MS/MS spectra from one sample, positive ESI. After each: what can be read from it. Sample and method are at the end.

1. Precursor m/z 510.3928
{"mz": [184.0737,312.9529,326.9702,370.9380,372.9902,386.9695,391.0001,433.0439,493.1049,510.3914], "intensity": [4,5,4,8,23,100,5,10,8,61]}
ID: The ion is C26H57NO6P+. Some main peaks are unassigned, so the spectrum may be mixed. Observed at 175 s.

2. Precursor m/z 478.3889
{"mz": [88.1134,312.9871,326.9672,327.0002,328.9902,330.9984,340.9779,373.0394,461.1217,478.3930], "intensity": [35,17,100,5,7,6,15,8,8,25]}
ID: The ion is C29H52NO4+. This scan alone may not settle the call. Some main peaks are unassigned, so the spectrum may be mixed. Observed at 173 s.

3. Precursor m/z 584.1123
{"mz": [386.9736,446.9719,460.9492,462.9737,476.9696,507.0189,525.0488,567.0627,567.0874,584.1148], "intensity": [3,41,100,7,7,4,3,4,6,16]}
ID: Reads as inorganic or metal-containing ion. Observed at 189 s.

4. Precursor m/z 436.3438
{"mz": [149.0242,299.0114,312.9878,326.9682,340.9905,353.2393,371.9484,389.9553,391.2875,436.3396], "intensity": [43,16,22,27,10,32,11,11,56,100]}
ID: Mass differences fit C2H7N to 391.2875. Observed at 172 s.

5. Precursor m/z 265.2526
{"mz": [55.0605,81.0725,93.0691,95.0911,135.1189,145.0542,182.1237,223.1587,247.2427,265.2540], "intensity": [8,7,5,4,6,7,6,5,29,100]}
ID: The ion is C18H33O+. Possibly formed in the source. Observed at 166 s.

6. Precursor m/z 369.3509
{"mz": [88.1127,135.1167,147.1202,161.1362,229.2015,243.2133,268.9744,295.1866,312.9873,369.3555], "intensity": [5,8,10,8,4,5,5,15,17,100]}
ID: The ion is C27H45+. This scan alone may not settle the call. Observed at 169 s.

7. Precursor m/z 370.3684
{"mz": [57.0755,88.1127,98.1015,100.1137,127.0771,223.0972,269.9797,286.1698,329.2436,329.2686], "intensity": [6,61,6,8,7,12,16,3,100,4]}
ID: Tentative composition C23H48NO2+. This scan alone may not settle the call. Observed at 185 s.

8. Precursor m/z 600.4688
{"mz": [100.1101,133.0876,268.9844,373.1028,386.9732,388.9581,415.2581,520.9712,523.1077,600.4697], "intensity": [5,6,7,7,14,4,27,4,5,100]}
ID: Tentatively Polidocanol, CCCCCCCCCCCCOCCOCCOCCOCCOCCOCCOCCOCCOCCO or a related isomer (C30H62O10, [M+NH4]+). Observed at 178 s.

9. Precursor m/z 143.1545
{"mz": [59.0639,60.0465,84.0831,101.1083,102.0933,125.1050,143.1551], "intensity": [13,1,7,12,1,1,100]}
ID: Ion C8H19N2+, likely [M+H]+ of C8H18N2; structure open. Observed at 179 s.

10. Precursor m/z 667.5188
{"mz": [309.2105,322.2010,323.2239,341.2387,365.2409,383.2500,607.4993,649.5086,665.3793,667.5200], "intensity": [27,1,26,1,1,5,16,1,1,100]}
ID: Mass differences fit C2H4O2 to 607.4993. Ranked ion formulas (unconfirmed): C38H72N2O5P+ (96% of fragment height). Observed at 189 s.

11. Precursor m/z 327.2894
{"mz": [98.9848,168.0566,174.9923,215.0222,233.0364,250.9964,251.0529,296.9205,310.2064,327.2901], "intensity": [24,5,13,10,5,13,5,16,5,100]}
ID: Tentative composition C20H39O3+. This scan alone may not settle the call. Observed at 185 s.

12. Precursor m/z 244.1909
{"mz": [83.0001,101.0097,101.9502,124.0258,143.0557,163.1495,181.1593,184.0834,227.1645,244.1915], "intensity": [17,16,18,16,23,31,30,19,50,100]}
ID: Tentative composition C13H26NO3+. This scan alone may not settle the call. Observed at 196 s.

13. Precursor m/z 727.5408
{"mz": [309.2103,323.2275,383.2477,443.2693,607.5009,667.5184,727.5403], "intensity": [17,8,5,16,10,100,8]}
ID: Mass differences fit C2H4O2 to 667.5184. Ranked ion formulas (unconfirmed): C40H76N2O7P+ (100% of fragment height). Observed at 191 s.

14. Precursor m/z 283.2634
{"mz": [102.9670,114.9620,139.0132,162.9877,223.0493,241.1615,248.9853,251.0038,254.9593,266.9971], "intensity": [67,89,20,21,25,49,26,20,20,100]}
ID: Tentative composition C18H35O2+. This scan alone may not settle the call. Some main peaks are unassigned, so the spectrum may be mixed. Observed at 169 s.

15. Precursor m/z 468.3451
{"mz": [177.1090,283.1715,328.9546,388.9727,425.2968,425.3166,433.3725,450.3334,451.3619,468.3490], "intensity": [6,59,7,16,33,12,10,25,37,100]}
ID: Tentative composition C23H51NO6P+. This scan alone may not settle the call. Observed at 172 s.

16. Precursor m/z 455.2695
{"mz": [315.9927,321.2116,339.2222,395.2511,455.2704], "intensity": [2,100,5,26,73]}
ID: Tentative composition C28H36N2NaO2+. Another ion of the same compound would help confirm this. Observed at 170 s.
Fragment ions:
- 321.2116: C22H27NO+•
- 395.2511: C28H31N2+ (H5NaO2 lost)
- 455.2704: precursor

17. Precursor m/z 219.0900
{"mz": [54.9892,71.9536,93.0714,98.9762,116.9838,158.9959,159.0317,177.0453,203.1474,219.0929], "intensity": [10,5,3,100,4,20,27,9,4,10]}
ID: Reads as metal adduct ion. Observed at 184 s.

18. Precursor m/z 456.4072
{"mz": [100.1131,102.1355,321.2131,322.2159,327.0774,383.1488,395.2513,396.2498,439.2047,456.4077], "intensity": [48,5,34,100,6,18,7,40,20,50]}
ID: Tentative composition C27H54NO4+. This scan alone may not settle the call. Observed at 170 s.

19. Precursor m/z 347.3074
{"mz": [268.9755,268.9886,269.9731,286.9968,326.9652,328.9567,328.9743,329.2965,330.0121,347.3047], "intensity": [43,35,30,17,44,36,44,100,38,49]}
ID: Tentative composition C20H41O4+. The selected precursor is its M+2 isotope peak. Observed at 190 s.

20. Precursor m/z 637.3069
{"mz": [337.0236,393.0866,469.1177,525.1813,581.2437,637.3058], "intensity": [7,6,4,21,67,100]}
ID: Tentative composition C33H51O8P2+. Another ion of the same compound would help confirm this. Observed at 160 s.
Fragment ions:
- 393.0866: C15H23O8P2+
- 469.1177: C21H27O8P2+ (C12H24 lost)
- 525.1813: C25H35O8P2+ (C8H16 lost)
- 581.2437: C29H43O8P2+ (C4H8 lost)
- 637.3058: precursor

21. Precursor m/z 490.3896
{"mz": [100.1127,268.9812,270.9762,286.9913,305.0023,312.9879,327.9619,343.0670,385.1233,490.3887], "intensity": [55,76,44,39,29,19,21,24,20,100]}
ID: The ion is C30H52NO4+. This scan alone may not settle the call. Some main peaks are unassigned, so the spectrum may be mixed. Observed at 188 s.

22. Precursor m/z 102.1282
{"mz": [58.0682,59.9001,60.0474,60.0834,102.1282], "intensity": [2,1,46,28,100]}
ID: Tentative composition C6H16N+. Observed at 174 s.

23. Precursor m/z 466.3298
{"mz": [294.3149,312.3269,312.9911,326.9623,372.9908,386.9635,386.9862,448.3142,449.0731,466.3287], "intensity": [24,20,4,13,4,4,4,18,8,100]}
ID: The ion is C23H49NO6P+. Observed at 172 s.

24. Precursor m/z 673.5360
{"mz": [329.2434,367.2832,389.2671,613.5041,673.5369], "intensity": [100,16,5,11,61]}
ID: Ranked ion formulas (unconfirmed): C37H73N2O8+ (100% of fragment height). Observed at 191 s.

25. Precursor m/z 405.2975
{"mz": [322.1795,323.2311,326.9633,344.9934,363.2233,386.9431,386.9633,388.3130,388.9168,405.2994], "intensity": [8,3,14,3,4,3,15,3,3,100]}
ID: Tentative composition C23H42NaO4+. Another ion of the same compound would help confirm this. Observed at 182 s.

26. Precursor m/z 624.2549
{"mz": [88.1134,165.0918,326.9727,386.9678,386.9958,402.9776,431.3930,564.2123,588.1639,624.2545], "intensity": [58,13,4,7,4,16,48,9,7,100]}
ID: Tentative composition C26H42NO16+. This scan alone may not settle the call. Observed at 178 s.

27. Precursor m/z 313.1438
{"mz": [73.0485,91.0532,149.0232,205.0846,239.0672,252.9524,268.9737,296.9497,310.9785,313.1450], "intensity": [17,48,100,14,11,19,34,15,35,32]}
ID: The ion is C19H21O4+. This scan alone may not settle the call. Observed at 172 s.

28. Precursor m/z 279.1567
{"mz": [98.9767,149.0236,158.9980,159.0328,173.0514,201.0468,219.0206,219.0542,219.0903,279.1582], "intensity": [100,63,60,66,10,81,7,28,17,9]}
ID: Probably not a sample metabolite as such: calcium adduct ion, CaC10H27N2O4+. Observed at 164 s.

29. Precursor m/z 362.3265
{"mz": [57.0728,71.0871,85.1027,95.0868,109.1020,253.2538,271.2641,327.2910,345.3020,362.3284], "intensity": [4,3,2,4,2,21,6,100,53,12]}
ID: Probably MG 17:0, C20H40O4, as [M+NH4]+. Observed at 192 s.
Fragment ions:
- 253.2538: C17H33O+ (C3H11NO3 lost)
- 271.2641: C17H35O2+ (C3H9NO2 lost)
- 327.2910: C20H39O3+ (H2O + NH3 lost)
- 345.3020: C20H41O4+ (NH3 lost)
- 362.3284: precursor

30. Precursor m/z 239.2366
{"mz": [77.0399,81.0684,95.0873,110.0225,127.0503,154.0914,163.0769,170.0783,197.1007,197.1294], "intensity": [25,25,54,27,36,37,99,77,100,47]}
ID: Tentative composition C16H31O+. This scan alone may not settle the call. Observed at 161 s.

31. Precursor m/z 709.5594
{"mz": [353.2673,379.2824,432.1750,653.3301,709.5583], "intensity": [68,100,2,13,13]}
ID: Ranked ion formulas (unconfirmed): C40H78NaO8+ (70% of fragment height). Observed at 168 s.

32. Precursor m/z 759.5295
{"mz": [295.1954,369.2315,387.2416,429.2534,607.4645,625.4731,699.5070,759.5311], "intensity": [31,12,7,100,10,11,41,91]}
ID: Mass differences fit C2H4O2 to 699.5070. Ranked ion formulas (unconfirmed): C40H76N2O9P+ (100% of fragment height). Observed at 160 s.

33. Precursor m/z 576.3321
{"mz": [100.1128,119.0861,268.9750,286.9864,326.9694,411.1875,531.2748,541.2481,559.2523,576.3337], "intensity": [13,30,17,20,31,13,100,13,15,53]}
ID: Mass differences fit C2H7N to 531.2748. Fragments with one fitting formula: 119.0861 C9H11+, 100.1128 C6H14N+. Observed at 184 s.

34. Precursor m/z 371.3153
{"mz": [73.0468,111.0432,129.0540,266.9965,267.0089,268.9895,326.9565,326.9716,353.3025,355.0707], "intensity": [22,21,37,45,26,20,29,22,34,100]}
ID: Reads as siloxane background ion. This scan alone may not settle the call. Observed at 167 s.

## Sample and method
Run type: pooled QC
Dataset: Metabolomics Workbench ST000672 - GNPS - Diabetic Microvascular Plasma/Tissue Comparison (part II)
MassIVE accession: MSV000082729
